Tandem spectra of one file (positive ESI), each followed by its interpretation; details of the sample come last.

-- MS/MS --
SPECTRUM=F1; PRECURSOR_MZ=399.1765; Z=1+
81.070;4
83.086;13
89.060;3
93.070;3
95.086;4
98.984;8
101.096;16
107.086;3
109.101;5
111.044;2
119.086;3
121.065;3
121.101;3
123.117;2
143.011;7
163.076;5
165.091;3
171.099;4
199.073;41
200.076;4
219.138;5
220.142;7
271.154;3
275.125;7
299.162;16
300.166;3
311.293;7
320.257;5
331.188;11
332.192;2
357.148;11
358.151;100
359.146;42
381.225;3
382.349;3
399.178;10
Low-mass fragments fit 109.101 C8H13+, 83.086 C6H11+. No formula scored well. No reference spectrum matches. Retention time: 10.5 min.

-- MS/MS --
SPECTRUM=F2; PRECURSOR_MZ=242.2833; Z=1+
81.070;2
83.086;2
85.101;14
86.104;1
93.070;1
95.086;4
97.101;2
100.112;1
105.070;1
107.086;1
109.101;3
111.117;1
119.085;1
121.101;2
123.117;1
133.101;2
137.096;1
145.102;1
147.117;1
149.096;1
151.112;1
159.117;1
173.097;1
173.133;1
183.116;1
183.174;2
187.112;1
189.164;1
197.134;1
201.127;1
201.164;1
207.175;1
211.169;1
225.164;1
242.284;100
Low-mass fragments fit 85.101 C6H13+. No formula scored well. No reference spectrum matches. Retention time: 10.5 min.

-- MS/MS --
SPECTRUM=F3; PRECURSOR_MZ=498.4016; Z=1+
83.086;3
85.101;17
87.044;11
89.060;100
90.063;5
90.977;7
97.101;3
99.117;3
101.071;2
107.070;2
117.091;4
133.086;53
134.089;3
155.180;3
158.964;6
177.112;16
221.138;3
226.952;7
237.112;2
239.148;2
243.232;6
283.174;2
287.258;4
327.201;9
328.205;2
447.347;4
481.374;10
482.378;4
Low-mass fragments fit 89.060 C4H9O2+, 87.044 C4H7O2+, 85.101 C6H13+. Often a marker: 89.060 (polyethylene glycol unit); isomers are possible. No formula scored well. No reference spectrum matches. Retention time: 10.6 min.

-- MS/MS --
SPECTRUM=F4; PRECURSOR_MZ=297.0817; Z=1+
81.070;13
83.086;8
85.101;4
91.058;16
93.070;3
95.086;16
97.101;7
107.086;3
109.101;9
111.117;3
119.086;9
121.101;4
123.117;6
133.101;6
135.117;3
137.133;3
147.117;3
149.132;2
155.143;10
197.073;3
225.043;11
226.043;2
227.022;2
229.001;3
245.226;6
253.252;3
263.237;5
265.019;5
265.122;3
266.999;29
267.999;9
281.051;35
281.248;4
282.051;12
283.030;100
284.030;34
Low-mass fragments fit 95.086 C7H11+, 83.086 C6H11+, 81.070 C6H9+. No formula scored well. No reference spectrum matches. Retention time: 10.5 min.

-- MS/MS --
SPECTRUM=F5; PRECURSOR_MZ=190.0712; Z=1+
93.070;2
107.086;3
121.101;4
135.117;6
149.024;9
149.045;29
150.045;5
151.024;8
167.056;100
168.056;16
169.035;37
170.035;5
Likely siloxane background ion. Estimated probability 0.95. Retention time: 10.5 min.

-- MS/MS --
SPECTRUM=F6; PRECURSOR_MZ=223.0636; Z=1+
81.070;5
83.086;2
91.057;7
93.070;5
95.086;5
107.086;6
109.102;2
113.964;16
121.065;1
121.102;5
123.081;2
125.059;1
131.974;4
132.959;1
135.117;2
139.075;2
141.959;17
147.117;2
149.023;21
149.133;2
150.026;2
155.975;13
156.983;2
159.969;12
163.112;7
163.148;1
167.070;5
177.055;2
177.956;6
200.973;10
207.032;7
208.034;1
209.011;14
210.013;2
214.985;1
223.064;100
Likely inorganic or metal-containing ion. This scan alone may not settle the call. Estimated probability 0.78. Retention time: 10.5 min.

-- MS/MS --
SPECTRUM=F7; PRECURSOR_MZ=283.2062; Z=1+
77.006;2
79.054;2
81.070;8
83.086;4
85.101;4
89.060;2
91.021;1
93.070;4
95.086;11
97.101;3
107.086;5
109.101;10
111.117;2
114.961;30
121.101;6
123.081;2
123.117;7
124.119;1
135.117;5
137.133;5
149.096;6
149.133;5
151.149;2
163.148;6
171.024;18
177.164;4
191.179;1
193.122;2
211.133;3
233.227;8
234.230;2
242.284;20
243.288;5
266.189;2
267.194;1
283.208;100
Low-mass fragments fit 163.148 C12H19+, 151.149 C11H19+, 149.133 C11H17+, 137.133 C10H17+, 135.117 C10H15+, 123.117 C9H15+, 121.101 C9H13+, 111.117 C8H15+, 109.101 C8H13+, 107.086 C8H11+, 97.101 C7H13+, 95.086 C7H11+, 93.070 C7H9+, 85.101 C6H13+, 83.086 C6H11+, 81.070 C6H9+, 79.054 C6H7+. No formula scored well. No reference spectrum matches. Retention time: 10.5 min.

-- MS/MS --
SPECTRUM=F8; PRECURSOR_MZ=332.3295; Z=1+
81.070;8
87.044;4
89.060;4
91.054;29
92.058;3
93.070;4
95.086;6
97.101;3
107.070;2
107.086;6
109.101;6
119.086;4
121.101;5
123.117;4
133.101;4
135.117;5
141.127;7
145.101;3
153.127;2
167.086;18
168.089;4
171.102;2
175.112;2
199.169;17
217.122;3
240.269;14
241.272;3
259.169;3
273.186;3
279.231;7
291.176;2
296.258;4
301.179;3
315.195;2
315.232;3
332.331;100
Low-mass fragments fit 135.117 C10H15+, 133.101 C10H13+, 123.117 C9H15+, 121.101 C9H13+, 119.086 C9H11+, 109.101 C8H13+, 107.086 C8H11+, 107.070 C4H11O3+, 97.101 C7H13+, 95.086 C7H11+, 93.070 C7H9+, 91.054 C7H7+, 89.060 C4H9O2+, 87.044 C4H7O2+, 81.070 C6H9+. Often a marker: 91.054 (benzyl or tropylium), 89.060 (polyethylene glycol unit); isomers are possible. No formula scored well. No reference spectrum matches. Retention time: 10.5 min.

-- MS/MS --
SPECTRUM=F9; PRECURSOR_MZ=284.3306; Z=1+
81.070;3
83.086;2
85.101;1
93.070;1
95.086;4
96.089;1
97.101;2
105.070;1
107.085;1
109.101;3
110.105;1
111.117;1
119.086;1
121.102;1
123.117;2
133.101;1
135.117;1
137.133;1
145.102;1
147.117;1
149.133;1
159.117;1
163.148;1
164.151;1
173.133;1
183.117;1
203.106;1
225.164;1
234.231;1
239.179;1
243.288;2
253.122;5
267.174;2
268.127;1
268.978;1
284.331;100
Low-mass fragments fit 85.101 C6H13+, 83.086 C6H11+, 81.070 C6H9+. No formula scored well. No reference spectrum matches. Retention time: 10.5 min.

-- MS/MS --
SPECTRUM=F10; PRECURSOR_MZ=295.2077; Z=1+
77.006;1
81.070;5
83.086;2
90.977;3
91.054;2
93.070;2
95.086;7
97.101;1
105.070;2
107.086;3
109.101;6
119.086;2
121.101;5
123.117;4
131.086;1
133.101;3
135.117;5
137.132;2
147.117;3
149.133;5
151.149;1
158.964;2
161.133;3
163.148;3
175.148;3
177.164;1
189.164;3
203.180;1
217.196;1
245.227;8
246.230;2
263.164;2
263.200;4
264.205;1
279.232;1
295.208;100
Low-mass fragments fit 163.148 C12H19+, 161.133 C12H17+, 151.149 C11H19+, 149.133 C11H17+, 147.117 C11H15+, 137.132 C10H17+, 135.117 C10H15+, 133.101 C10H13+, 131.086 C10H11+, 123.117 C9H15+, 121.101 C9H13+, 119.086 C9H11+, 109.101 C8H13+, 107.086 C8H11+, 105.070 C8H9+, 97.101 C7H13+, 95.086 C7H11+, 93.070 C7H9+, 91.054 C7H7+, 83.086 C6H11+, 81.070 C6H9+. Often a marker: 91.054 (benzyl or tropylium); isomers are possible. No formula scored well. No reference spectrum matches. Retention time: 10.6 min.

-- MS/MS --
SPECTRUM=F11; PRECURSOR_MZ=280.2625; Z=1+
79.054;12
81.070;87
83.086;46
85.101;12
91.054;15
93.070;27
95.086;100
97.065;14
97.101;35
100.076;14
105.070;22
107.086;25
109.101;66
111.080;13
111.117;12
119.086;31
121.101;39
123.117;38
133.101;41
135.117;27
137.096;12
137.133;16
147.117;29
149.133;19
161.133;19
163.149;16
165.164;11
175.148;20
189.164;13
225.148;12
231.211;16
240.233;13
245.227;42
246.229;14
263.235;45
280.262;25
Low-mass fragments fit 165.164 C12H21+, 163.149 C12H19+, 149.133 C11H17+, 137.133 C10H17+, 135.117 C10H15+, 123.117 C9H15+, 121.101 C9H13+, 111.117 C8H15+, 109.101 C8H13+, 107.086 C8H11+, 97.101 C7H13+, 95.086 C7H11+, 93.070 C7H9+, 85.101 C6H13+, 83.086 C6H11+, 81.070 C6H9+, 79.054 C6H7+. No formula scored well. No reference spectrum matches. Retention time: 10.5 min.

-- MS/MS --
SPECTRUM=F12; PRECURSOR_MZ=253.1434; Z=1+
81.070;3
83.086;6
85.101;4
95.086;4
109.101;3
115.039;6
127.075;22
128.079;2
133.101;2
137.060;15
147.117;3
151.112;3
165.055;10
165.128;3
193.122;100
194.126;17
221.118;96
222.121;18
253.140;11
Low-mass fragments fit 115.039 C5H7O3+, 83.086 C6H11+. No formula scored well. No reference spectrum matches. Retention time: 10.6 min.

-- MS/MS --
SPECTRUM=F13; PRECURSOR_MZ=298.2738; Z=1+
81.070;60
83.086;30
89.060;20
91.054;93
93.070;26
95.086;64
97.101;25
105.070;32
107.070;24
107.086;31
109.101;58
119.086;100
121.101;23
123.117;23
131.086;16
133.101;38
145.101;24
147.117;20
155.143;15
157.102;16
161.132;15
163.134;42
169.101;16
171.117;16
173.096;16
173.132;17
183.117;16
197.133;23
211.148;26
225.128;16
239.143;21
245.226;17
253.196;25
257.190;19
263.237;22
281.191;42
Low-mass fragments fit 123.117 C9H15+, 109.101 C8H13+, 97.101 C7H13+, 95.086 C7H11+, 93.070 C7H9+, 91.054 C7H7+, 89.060 C4H9O2+, 83.086 C6H11+, 81.070 C6H9+. Often a marker: 91.054 (benzyl or tropylium), 89.060 (polyethylene glycol unit); isomers are possible. No formula scored well. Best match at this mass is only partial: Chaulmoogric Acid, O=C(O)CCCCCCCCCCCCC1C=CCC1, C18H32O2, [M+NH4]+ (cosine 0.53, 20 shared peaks). Retention time: 10.6 min.

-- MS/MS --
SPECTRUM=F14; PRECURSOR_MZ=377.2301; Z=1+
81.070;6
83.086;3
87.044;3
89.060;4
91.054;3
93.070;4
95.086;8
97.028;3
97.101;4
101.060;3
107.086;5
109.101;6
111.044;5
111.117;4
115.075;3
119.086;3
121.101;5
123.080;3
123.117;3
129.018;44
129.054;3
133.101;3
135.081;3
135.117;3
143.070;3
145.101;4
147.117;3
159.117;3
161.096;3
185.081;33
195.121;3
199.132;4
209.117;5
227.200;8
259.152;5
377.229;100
Low-mass fragments fit 159.117 C12H15+, 147.117 C11H15+, 145.101 C11H13+, 135.117 C10H15+, 133.101 C10H13+, 123.117 C9H15+, 121.101 C9H13+, 119.086 C9H11+, 111.117 C8H15+, 109.101 C8H13+, 107.086 C8H11+, 97.101 C7H13+, 95.086 C7H11+, 93.070 C7H9+, 91.054 C7H7+, 89.060 C4H9O2+, 87.044 C4H7O2+, 83.086 C6H11+, 81.070 C6H9+. No formula scored well. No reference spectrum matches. Retention time: 10.6 min.

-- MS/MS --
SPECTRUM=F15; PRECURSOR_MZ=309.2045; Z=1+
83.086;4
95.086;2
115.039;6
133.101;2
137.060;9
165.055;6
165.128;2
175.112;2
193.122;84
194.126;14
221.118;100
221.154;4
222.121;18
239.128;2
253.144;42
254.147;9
Low-mass fragments fit 115.039 C5H7O3+. No formula scored well. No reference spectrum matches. Retention time: 10.5 min.

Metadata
Source given for the study: environmental samples
Instrument: Q Exactive
Preparation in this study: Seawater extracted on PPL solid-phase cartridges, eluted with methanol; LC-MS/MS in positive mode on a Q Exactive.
Material: seawater dissolved organic matter
Method: positive mode
Extract: PPL solid-phase extraction
Project: Marine DOM Hawaii K-Bay Survey
